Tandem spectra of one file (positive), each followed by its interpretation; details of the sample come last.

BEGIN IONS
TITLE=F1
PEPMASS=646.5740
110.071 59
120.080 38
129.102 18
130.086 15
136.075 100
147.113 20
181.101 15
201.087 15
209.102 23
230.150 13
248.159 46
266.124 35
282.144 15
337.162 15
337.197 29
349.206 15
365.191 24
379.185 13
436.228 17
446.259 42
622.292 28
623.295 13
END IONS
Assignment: No annotation. tR 5.5 min.

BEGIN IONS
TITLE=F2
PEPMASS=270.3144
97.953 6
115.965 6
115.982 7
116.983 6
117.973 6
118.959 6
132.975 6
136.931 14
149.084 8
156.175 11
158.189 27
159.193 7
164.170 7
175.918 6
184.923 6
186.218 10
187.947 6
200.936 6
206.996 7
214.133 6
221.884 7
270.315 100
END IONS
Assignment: The ion is C18H40N+. May be an in-source fragment. tR 8.4 min.

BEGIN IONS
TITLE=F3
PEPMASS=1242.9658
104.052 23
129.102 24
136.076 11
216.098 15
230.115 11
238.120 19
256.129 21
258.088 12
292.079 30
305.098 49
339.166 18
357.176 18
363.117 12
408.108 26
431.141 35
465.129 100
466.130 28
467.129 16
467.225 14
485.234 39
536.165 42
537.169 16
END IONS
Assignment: Small ions: 136.076 C8H10NO+. tR 5.4 min.

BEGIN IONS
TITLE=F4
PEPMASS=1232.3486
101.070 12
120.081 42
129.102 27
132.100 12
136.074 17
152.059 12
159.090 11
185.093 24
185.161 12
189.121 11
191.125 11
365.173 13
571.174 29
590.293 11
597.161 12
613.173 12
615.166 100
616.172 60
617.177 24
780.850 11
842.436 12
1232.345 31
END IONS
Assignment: Small ions: 101.070 C4H9N2O+. tR 7.4 min.

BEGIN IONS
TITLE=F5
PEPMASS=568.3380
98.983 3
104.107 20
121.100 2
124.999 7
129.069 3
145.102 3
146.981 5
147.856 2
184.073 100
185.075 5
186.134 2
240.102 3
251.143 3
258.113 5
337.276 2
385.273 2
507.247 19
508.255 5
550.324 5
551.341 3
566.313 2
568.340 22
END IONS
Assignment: Probably LPC 22:6, C30H50NO7P, as [M+H]+. tR 8.6 min.
Annotated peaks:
  104.107 = C5H14NO+
  124.999 = C2H6O4P+
  184.073 = C5H15NO4P+
  258.113 = C15H16NO3+
  550.324 = C30H49NO6P+
  568.340 = C30H51NO7P+ precursor

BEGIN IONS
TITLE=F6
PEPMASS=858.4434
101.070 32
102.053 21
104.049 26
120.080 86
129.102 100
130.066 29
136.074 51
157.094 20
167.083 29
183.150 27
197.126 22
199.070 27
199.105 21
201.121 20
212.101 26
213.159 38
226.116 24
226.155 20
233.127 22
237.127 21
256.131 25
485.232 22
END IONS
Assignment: Small ions: 130.066 C9H8N+, 104.049 C7H6N+, 102.053 C4H8NO2+, 101.070 C4H9N2O+. Commonly read as 130.066 (indole methylene), though other structures fit. tR 5.9 min.

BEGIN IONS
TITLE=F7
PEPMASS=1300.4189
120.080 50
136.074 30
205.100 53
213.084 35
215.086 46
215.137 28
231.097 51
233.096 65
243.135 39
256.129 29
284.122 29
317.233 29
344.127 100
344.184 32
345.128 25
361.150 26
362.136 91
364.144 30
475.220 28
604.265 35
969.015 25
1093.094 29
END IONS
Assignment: Not annotated. tR 7.6 min.

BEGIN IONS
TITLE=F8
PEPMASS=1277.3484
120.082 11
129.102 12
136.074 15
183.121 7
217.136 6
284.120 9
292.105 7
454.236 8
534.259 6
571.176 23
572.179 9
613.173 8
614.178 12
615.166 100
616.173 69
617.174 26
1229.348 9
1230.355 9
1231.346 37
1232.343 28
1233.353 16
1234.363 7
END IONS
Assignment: Losses from the precursor: CO2 to 1233.353, CH2O2 to 1231.346. tR 7.3 min.

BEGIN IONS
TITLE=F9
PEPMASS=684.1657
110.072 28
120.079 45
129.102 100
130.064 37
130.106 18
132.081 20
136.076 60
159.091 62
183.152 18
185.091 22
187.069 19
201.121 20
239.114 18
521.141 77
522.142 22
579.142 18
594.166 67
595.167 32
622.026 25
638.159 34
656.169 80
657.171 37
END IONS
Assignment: Losses from the precursor: CO to 656.169, CH2O2 to 638.159. Small ions: 136.076 C8H10NO+, 132.081 C9H10N+. Commonly read as 136.076 (tyrosine immonium), though other structures fit. tR 7.3 min.

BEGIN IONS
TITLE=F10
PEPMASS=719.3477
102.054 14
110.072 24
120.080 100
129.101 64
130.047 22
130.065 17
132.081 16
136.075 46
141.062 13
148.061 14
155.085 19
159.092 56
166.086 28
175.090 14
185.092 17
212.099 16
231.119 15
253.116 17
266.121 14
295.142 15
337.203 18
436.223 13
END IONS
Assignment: Small ions: 155.085 C12H11+, 132.081 C9H10N+, 130.065 C9H8N+, 102.054 C4H8NO2+. Commonly read as 130.065 (indole methylene), though other structures fit. tR 6.0 min.

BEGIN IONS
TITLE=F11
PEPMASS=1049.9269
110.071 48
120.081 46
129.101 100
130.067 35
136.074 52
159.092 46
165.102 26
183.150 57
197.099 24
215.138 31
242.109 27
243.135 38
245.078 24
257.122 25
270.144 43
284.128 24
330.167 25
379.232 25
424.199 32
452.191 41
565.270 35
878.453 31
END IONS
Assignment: Unknown. tR 6.5 min.

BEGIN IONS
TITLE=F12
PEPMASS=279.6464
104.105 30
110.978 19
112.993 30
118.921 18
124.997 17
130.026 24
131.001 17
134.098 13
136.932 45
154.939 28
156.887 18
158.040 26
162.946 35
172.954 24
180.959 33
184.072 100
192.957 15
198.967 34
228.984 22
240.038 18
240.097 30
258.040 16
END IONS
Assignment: No confident match or formula. tR 8.5 min.

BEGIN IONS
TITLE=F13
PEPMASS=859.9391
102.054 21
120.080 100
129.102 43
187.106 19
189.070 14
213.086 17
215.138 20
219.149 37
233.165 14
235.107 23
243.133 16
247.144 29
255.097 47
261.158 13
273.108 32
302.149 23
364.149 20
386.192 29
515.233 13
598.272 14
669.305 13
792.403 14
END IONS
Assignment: Small ions: 102.054 C4H8NO2+. tR 7.8 min.

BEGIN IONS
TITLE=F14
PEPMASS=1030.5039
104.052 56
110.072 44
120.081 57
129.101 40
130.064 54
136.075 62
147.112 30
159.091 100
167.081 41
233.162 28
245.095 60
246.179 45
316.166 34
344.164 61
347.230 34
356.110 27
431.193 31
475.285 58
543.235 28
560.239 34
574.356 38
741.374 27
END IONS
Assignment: Small ions: 147.112 C6H15N2O2+. tR 7.0 min.

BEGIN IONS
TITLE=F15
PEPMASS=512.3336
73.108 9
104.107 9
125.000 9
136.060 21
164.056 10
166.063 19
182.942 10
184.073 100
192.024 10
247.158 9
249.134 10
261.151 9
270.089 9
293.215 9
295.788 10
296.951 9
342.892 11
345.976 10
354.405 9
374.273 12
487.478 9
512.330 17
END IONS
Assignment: Best ion formula, uncertain: C24H51NO8P+. tR 8.1 min.
Annotated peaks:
  104.107 = C5H14NO+
  125.000 = C2H6O4P+
  136.060 = C4H10NO4+
  164.056 = C5H10NO5+
  166.063 = C5H13NO3P+
  184.073 = C5H15NO4P+
  512.330 = C24H51NO8P+ precursor

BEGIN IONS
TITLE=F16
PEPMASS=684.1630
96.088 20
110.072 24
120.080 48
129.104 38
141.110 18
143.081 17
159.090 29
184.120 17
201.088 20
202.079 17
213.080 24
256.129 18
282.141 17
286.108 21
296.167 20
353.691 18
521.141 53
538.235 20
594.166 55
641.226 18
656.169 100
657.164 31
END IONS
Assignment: Losses from the precursor: CO to 656.169. tR 7.4 min.

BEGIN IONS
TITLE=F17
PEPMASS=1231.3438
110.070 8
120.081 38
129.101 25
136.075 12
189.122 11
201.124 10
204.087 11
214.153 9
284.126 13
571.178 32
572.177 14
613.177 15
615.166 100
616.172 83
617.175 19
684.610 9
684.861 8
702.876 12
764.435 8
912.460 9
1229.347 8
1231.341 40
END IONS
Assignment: Unknown. tR 7.3 min.

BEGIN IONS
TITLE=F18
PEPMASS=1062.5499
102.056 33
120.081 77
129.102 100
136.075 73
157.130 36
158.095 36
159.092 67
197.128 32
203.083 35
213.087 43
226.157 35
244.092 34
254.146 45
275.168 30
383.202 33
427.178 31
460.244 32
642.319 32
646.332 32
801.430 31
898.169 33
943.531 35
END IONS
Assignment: Small ions: 102.056 C4H8NO2+. tR 7.0 min.

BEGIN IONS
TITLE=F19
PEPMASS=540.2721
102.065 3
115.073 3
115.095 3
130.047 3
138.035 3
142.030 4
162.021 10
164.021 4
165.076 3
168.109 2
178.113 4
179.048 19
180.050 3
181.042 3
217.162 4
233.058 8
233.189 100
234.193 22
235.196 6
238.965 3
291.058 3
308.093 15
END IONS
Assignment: Best ion formula, uncertain: C26H42N3O7S+. tR 6.4 min.
Annotated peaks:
  162.021 = C5H8NO3S+
  217.162 = C12H25OS+
  233.189 = C16H25O+

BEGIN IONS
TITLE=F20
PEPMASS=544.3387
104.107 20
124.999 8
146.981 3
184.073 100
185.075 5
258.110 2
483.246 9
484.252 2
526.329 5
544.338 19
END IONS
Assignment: Probably LPC 20:4, C28H50NO7P, as [M+H]+. tR 8.5 min.
Annotated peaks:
  104.107 = C5H14NO+
  124.999 = C2H6O4P+
  184.073 = C5H15NO4P+
  526.329 = C28H49NO6P+
  544.338 = C28H51NO7P+ precursor

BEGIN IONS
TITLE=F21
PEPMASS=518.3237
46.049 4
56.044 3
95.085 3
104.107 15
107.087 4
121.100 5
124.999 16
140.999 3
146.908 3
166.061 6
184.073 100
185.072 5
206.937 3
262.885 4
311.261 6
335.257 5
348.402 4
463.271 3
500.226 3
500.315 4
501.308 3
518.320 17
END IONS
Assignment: Tentatively the lipid LPC 18:3 (C26H48NO7P, [M+H]+). tR 8.1 min.
Annotated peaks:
  104.107 = C5H14NO+
  121.100 = C9H13+
  124.999 = C2H6O4P+
  166.061 = C5H13NO3P+
  184.073 = C5H15NO4P+
  335.257 = C21H35O3+
  500.315 = C26H47NO6P+
  518.320 = C26H49NO7P+ precursor

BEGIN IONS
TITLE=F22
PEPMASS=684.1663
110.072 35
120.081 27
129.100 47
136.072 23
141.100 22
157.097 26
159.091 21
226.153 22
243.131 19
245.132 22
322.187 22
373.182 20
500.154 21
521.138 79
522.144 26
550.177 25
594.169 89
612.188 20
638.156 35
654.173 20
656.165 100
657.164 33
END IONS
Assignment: No confident match or formula. tR 7.4 min.

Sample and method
Sample origin: Homo sapiens
MS platform: maXis
Run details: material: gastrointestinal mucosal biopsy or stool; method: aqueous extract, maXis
Title: Human dataset
Repository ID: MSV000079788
